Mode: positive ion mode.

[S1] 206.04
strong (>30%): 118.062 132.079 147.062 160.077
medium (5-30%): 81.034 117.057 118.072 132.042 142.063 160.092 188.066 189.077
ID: Likely inorganic or metal-containing ion. A better scan would help confirm this. RT = 265 s

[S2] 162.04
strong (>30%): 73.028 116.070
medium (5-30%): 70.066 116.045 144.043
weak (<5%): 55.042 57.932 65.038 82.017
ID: Fragments with one fitting formula: 73.028 C3H5O2+. The spectrum may be mixed. RT = 264 s

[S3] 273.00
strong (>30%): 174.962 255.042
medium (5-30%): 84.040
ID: Likely inorganic or metal-containing ion. A better scan would help confirm this. RT = 264 s

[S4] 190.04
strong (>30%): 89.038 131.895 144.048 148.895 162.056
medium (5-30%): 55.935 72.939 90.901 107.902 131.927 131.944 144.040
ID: Likely inorganic or metal-containing ion. A better scan would help confirm this. RT = 265 s

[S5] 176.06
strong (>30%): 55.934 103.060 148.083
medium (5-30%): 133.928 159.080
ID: Likely inorganic or metal-containing ion. A better scan would help confirm this. RT = 265 s

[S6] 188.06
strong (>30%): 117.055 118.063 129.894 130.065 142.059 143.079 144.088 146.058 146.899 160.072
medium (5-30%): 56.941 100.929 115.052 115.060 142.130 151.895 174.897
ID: Likely inorganic or metal-containing ion. A better scan would help confirm this. RT = 265 s

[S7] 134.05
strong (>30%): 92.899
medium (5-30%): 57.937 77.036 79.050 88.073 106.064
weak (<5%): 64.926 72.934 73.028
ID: Likely inorganic or metal-containing ion. A better scan would help confirm this. RT = 265 s

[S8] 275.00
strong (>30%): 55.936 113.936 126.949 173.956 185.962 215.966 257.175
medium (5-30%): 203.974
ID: Likely inorganic or metal-containing ion. RT = 264 s

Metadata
Sample origin: Mus musculus
Instrument: ABI Sciex 5600 TripleTOF
Study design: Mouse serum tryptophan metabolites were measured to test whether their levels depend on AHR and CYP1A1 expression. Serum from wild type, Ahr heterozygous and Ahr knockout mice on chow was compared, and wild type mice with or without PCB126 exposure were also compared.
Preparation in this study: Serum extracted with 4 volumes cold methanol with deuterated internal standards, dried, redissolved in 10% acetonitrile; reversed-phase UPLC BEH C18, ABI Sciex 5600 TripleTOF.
Genotype: wild type
Material: serum
Treatment: none (chow diet)
Run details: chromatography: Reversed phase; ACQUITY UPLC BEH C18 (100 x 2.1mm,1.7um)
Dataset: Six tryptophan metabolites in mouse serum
